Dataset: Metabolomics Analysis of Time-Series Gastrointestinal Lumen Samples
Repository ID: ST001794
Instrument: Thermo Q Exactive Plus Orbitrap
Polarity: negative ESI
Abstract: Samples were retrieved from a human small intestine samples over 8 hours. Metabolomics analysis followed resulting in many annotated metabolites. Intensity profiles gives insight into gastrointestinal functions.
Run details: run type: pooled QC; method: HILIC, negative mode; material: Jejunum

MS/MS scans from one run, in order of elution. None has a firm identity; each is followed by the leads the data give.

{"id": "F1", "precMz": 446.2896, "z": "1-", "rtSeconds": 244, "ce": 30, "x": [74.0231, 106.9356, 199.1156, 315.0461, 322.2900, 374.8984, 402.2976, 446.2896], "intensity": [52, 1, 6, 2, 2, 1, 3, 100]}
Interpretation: C26H40NO5-; most likely C26H41NO5 as [M-H]-. No structure assigned. Class: Steroids and steroid derivatives.
Peak formulas, by exact mass: 446.2896: C26H40NO5- (precursor); 402.2976: C25H40NO3- loss of CO2; 74.0231: C2H4NO2-
Candidates for C26H41NO5 [M-H]-, with the chance of each: 7-oxo-glycolithocholate, CC(CCC(=O)NCC(=O)O)C1CCC2C3C(=O)CC4CC(O)CCC4(C)C3CCC12C (12%); CC(CCC(=O)NCC(=O)O)C1CCC2C3C(O)CC4CC(=O)CCC4(C)C3CCC12C (in silico) (4%); something else (84%)

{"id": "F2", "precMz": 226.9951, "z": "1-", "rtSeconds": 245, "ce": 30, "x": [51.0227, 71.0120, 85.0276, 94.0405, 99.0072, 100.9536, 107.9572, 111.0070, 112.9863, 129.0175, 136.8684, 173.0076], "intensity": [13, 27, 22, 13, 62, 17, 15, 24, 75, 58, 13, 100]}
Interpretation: C6H8ClO7-; most likely C6H9ClO7 as [M-H]-. No structure assigned.
Peak formulas, by exact mass: 173.0076: C6H5O6- loss of H3ClO; 129.0175: C5H5O4- loss of CH3ClO3; 112.9863: C4HO4- loss of C2H7ClO3; 111.0070: C5H3O3- loss of CH5ClO4; 99.0072: C4H3O3- loss of C2H5ClO4; 85.0276: C4H5O2- loss of C2H3ClO5; 71.0120: C3H3O2- loss of C3H5ClO5; 51.0227: C4H3- loss of C2H5ClO7
Candidates, with the chance of each: O=C1OC(C(O)CO)C2(O)OC12O as [M+Cl]- (8%); 5-[(1S)-1,2-dihydroxyethyl]-4-hydroperoxyoxolane-2,3-dione, O=C1OC(C(O)CO)C(OO)C1=O as [M+Cl]- (7%); 5-[(1S)-1,2-dihydroxyethyl]-3,3-dihydroxyoxolane-2,4-dione, O=C1OC(C(O)CO)C(=O)C1(O)O as [M+Cl]- (6%); O=C(O)C(O)C(O)C(Cl)C(O)C(=O)O as [M-H]- (in silico) (4%); something else (75%)

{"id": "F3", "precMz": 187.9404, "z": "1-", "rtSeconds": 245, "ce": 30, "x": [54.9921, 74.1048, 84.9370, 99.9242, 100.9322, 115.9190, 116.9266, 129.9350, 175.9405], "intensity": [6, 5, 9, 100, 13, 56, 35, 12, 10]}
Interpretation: Likely inorganic or metal-containing ion.

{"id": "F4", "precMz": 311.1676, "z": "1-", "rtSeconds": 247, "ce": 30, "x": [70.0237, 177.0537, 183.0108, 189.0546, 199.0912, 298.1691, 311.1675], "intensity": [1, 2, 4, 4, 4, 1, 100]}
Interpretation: The ion is C17H27O3S-. This scan alone may not settle the call.

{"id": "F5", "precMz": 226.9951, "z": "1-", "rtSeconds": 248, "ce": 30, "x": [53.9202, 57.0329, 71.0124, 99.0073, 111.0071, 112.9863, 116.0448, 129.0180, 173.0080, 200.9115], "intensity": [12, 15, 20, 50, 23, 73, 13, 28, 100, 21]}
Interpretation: C6H8ClO7-; most likely C6H9ClO7 as [M-H]-. No structure assigned.
Peak formulas, by exact mass: 173.0080: C6H5O6- loss of H3ClO; 129.0180: C5H5O4- loss of CH3ClO3; 112.9863: C4HO4- loss of C2H7ClO3; 111.0071: C5H3O3- loss of CH5ClO4; 99.0073: C4H3O3- loss of C2H5ClO4; 71.0124: C3H3O2- loss of C3H5ClO5; 57.0329: C3H5O- loss of C3H3ClO6
Candidates, with the chance of each: O=C1OC(C(O)CO)C2(O)OC12O as [M+Cl]- (8%); 5-[(1S)-1,2-dihydroxyethyl]-4-hydroperoxyoxolane-2,3-dione, O=C1OC(C(O)CO)C(OO)C1=O as [M+Cl]- (7%); 5-[(1S)-1,2-dihydroxyethyl]-3,3-dihydroxyoxolane-2,4-dione, O=C1OC(C(O)CO)C(=O)C1(O)O as [M+Cl]- (6%); O=C(O)C(O)C(O)C(Cl)C(O)C(=O)O as [M-H]- (in silico) (4%); something else (75%)

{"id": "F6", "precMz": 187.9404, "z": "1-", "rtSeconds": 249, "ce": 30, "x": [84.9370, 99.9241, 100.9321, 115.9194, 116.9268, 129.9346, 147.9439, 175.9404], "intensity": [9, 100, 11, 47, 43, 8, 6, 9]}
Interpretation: Likely inorganic or metal-containing ion.

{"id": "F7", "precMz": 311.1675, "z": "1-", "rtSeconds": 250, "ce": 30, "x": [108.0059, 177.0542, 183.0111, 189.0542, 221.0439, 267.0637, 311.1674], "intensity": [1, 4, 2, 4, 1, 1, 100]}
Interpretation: C17H27O3S-; most likely C17H28O3S as [M-H]-. No structure assigned.

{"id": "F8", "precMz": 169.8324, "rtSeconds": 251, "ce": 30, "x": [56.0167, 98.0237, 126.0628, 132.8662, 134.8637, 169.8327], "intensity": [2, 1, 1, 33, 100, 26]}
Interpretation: Likely inorganic or metal-containing ion. This scan alone may not settle the call.

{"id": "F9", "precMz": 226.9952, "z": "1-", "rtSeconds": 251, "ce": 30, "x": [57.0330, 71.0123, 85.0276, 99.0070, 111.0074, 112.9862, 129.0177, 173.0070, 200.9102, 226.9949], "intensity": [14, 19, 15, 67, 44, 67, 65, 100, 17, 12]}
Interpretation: C6H8ClO7-; most likely C6H9ClO7 as [M-H]-. No structure assigned.
Peak formulas, by exact mass: 226.9949: C6H8ClO7- (precursor); 173.0070: C6H5O6- loss of H3ClO; 129.0177: C5H5O4- loss of CH3ClO3; 112.9862: C4HO4- loss of C2H7ClO3; 111.0074: C5H3O3- loss of CH5ClO4; 99.0070: C4H3O3- loss of C2H5ClO4; 85.0276: C4H5O2- loss of C2H3ClO5; 71.0123: C3H3O2- loss of C3H5ClO5; 57.0330: C3H5O- loss of C3H3ClO6
Candidates, with the chance of each: O=C1OC(C(O)CO)C2(O)OC12O as [M+Cl]- (8%); 5-[(1S)-1,2-dihydroxyethyl]-4-hydroperoxyoxolane-2,3-dione, O=C1OC(C(O)CO)C(OO)C1=O as [M+Cl]- (7%); 5-[(1S)-1,2-dihydroxyethyl]-3,3-dihydroxyoxolane-2,4-dione, O=C1OC(C(O)CO)C(=O)C1(O)O as [M+Cl]- (6%); O=C(O)C(O)C(O)C(Cl)C(O)C(=O)O as [M-H]- (in silico) (4%); something else (75%)

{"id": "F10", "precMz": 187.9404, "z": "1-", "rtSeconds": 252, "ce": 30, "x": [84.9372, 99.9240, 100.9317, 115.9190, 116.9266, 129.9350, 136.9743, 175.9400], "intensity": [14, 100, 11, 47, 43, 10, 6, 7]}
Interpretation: Likely inorganic or metal-containing ion.

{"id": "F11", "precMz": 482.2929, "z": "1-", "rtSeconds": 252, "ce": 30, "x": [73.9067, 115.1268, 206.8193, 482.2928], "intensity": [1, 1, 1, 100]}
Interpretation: Tentative composition C26H44NO5S-.

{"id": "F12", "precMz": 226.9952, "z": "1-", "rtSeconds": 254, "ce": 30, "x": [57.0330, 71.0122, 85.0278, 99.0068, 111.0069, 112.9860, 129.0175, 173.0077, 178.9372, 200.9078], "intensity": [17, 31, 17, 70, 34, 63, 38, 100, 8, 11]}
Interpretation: C6H8ClO7-; most likely C6H9ClO7 as [M-H]-. No structure assigned.
Peak formulas, by exact mass: 178.9372: C4ClO6- loss of C2H8O; 173.0077: C6H5O6- loss of H3ClO; 129.0175: C5H5O4- loss of CH3ClO3; 112.9860: C4HO4- loss of C2H7ClO3; 111.0069: C5H3O3- loss of CH5ClO4; 99.0068: C4H3O3- loss of C2H5ClO4; 85.0278: C4H5O2- loss of C2H3ClO5; 71.0122: C3H3O2- loss of C3H5ClO5; 57.0330: C3H5O- loss of C3H3ClO6
Candidates, with the chance of each: O=C1OC(C(O)CO)C2(O)OC12O as [M+Cl]- (8%); 5-[(1S)-1,2-dihydroxyethyl]-4-hydroperoxyoxolane-2,3-dione, O=C1OC(C(O)CO)C(OO)C1=O as [M+Cl]- (7%); 5-[(1S)-1,2-dihydroxyethyl]-3,3-dihydroxyoxolane-2,4-dione, O=C1OC(C(O)CO)C(=O)C1(O)O as [M+Cl]- (6%); O=C(O)C(O)C(O)C(Cl)C(O)C(=O)O as [M-H]- (in silico) (4%); something else (75%)

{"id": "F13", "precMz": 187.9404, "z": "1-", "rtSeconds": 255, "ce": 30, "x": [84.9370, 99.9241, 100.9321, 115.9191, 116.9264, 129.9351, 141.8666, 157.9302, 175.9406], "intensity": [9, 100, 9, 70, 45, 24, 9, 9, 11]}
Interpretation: Likely inorganic or metal-containing ion.

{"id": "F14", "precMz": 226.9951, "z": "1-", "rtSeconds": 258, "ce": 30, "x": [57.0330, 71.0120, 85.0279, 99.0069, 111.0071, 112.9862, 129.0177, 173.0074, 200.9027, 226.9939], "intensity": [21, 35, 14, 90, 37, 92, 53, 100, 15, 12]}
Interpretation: C6H8ClO7-; most likely C6H9ClO7 as [M-H]-. No structure assigned.
Peak formulas, by exact mass: 226.9939: C6H8ClO7- (precursor); 173.0074: C6H5O6- loss of H3ClO; 129.0177: C5H5O4- loss of CH3ClO3; 112.9862: C4HO4- loss of C2H7ClO3; 111.0071: C5H3O3- loss of CH5ClO4; 99.0069: C4H3O3- loss of C2H5ClO4; 85.0279: C4H5O2- loss of C2H3ClO5; 71.0120: C3H3O2- loss of C3H5ClO5; 57.0330: C3H5O- loss of C3H3ClO6
Candidates, with the chance of each: O=C1OC(C(O)CO)C2(O)OC12O as [M+Cl]- (8%); 5-[(1S)-1,2-dihydroxyethyl]-4-hydroperoxyoxolane-2,3-dione, O=C1OC(C(O)CO)C(OO)C1=O as [M+Cl]- (7%); 5-[(1S)-1,2-dihydroxyethyl]-3,3-dihydroxyoxolane-2,4-dione, O=C1OC(C(O)CO)C(=O)C1(O)O as [M+Cl]- (6%); O=C(O)C(O)C(O)C(Cl)C(O)C(=O)O as [M-H]- (in silico) (4%); something else (75%)

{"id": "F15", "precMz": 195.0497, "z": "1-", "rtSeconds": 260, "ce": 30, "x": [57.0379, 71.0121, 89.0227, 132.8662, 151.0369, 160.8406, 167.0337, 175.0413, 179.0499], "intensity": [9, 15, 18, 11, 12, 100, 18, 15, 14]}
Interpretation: Tentative composition C6H11O7-. Much of the strong signal is not assigned to this ion.

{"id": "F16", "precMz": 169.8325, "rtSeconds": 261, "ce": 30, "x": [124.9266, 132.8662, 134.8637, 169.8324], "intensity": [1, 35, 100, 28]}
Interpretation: Likely inorganic or metal-containing ion. This scan alone may not settle the call.

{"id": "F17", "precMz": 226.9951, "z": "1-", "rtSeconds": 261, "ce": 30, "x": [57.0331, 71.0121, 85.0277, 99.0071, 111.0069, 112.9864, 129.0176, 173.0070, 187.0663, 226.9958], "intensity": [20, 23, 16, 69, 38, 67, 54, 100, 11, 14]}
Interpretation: C6H8ClO7-; most likely C6H9ClO7 as [M-H]-. No structure assigned.
Peak formulas, by exact mass: 226.9958: C6H8ClO7- (precursor); 173.0070: C6H5O6- loss of H3ClO; 129.0176: C5H5O4- loss of CH3ClO3; 112.9864: C4HO4- loss of C2H7ClO3; 111.0069: C5H3O3- loss of CH5ClO4; 99.0071: C4H3O3- loss of C2H5ClO4; 85.0277: C4H5O2- loss of C2H3ClO5; 71.0121: C3H3O2- loss of C3H5ClO5; 57.0331: C3H5O- loss of C3H3ClO6
Candidates, with the chance of each: O=C1OC(C(O)CO)C2(O)OC12O as [M+Cl]- (8%); 5-[(1S)-1,2-dihydroxyethyl]-4-hydroperoxyoxolane-2,3-dione, O=C1OC(C(O)CO)C(OO)C1=O as [M+Cl]- (7%); 5-[(1S)-1,2-dihydroxyethyl]-3,3-dihydroxyoxolane-2,4-dione, O=C1OC(C(O)CO)C(=O)C1(O)O as [M+Cl]- (6%); O=C(O)C(O)C(O)C(Cl)C(O)C(=O)O as [M-H]- (in silico) (4%); something else (75%)

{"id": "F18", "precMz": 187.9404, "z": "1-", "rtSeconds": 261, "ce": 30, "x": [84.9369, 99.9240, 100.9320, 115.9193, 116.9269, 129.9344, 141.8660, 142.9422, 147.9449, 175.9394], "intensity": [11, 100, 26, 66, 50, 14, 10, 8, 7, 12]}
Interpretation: Likely inorganic or metal-containing ion.

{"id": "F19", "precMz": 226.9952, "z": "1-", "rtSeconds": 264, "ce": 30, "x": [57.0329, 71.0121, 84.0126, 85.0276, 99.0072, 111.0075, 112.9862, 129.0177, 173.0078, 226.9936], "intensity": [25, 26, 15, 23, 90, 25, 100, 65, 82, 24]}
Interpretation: C6H8ClO7-; most likely C6H9ClO7 as [M-H]-. No structure assigned.
Peak formulas, by exact mass: 226.9936: C6H8ClO7- (precursor); 173.0078: C6H5O6- loss of H3ClO; 129.0177: C5H5O4- loss of CH3ClO3; 112.9862: C4HO4- loss of C2H7ClO3; 111.0075: C5H3O3- loss of CH5ClO4; 99.0072: C4H3O3- loss of C2H5ClO4; 85.0276: C4H5O2- loss of C2H3ClO5; 71.0121: C3H3O2- loss of C3H5ClO5; 57.0329: C3H5O- loss of C3H3ClO6
Candidates, with the chance of each: O=C1OC(C(O)CO)C2(O)OC12O as [M+Cl]- (8%); 5-[(1S)-1,2-dihydroxyethyl]-4-hydroperoxyoxolane-2,3-dione, O=C1OC(C(O)CO)C(OO)C1=O as [M+Cl]- (7%); 5-[(1S)-1,2-dihydroxyethyl]-3,3-dihydroxyoxolane-2,4-dione, O=C1OC(C(O)CO)C(=O)C1(O)O as [M+Cl]- (6%); O=C(O)C(O)C(O)C(Cl)C(O)C(=O)O as [M-H]- (in silico) (4%); something else (75%)

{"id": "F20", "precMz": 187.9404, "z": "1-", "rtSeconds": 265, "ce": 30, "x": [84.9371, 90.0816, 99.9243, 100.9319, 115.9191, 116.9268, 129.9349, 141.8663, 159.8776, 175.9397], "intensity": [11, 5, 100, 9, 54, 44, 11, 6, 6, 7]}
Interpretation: Likely inorganic or metal-containing ion.

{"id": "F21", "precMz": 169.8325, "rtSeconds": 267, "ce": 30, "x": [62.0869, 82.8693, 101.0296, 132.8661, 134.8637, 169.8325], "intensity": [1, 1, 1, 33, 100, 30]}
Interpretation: Likely inorganic or metal-containing ion. This scan alone may not settle the call.

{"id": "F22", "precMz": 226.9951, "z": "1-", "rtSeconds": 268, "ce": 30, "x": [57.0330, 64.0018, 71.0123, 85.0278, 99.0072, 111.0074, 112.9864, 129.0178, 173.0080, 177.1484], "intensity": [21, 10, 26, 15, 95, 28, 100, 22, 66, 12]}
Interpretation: C6H8ClO7-; most likely C6H9ClO7 as [M-H]-. No structure assigned.
Peak formulas, by exact mass: 173.0080: C6H5O6- loss of H3ClO; 129.0178: C5H5O4- loss of CH3ClO3; 112.9864: C4HO4- loss of C2H7ClO3; 111.0074: C5H3O3- loss of CH5ClO4; 99.0072: C4H3O3- loss of C2H5ClO4; 85.0278: C4H5O2- loss of C2H3ClO5; 71.0123: C3H3O2- loss of C3H5ClO5; 57.0330: C3H5O- loss of C3H3ClO6
Candidates, with the chance of each: O=C1OC(C(O)CO)C2(O)OC12O as [M+Cl]- (8%); 5-[(1S)-1,2-dihydroxyethyl]-4-hydroperoxyoxolane-2,3-dione, O=C1OC(C(O)CO)C(OO)C1=O as [M+Cl]- (7%); 5-[(1S)-1,2-dihydroxyethyl]-3,3-dihydroxyoxolane-2,4-dione, O=C1OC(C(O)CO)C(=O)C1(O)O as [M+Cl]- (6%); O=C(O)C(O)C(O)C(Cl)C(O)C(=O)O as [M-H]- (in silico) (4%); something else (75%)

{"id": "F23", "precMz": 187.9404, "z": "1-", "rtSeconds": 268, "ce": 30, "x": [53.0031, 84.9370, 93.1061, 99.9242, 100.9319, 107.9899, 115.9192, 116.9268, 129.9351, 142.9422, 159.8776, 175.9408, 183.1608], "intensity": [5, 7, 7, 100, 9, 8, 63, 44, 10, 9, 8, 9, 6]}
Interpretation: Likely inorganic or metal-containing ion.

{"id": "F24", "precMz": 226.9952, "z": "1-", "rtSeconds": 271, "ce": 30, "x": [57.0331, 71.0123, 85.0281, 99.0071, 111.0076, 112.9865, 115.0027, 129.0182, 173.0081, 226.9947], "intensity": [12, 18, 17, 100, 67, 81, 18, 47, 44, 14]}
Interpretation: C6H8ClO7-; most likely C6H9ClO7 as [M-H]-. No structure assigned.
Peak formulas, by exact mass: 226.9947: C6H8ClO7- (precursor); 173.0081: C6H5O6- loss of H3ClO; 129.0182: C5H5O4- loss of CH3ClO3; 115.0027: C4H3O4- loss of C2H5ClO3; 112.9865: C4HO4- loss of C2H7ClO3; 111.0076: C5H3O3- loss of CH5ClO4; 99.0071: C4H3O3- loss of C2H5ClO4; 85.0281: C4H5O2- loss of C2H3ClO5; 71.0123: C3H3O2- loss of C3H5ClO5; 57.0331: C3H5O- loss of C3H3ClO6
Candidates, with the chance of each: O=C1OC(C(O)CO)C2(O)OC12O as [M+Cl]- (8%); 5-[(1S)-1,2-dihydroxyethyl]-4-hydroperoxyoxolane-2,3-dione, O=C1OC(C(O)CO)C(OO)C1=O as [M+Cl]- (7%); 5-[(1S)-1,2-dihydroxyethyl]-3,3-dihydroxyoxolane-2,4-dione, O=C1OC(C(O)CO)C(=O)C1(O)O as [M+Cl]- (6%); O=C(O)C(O)C(O)C(Cl)C(O)C(=O)O as [M-H]- (in silico) (4%); something else (75%)

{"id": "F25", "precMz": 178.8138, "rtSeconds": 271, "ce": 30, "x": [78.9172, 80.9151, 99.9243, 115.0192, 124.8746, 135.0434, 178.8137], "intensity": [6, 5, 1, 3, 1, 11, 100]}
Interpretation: Likely inorganic or metal-containing ion.
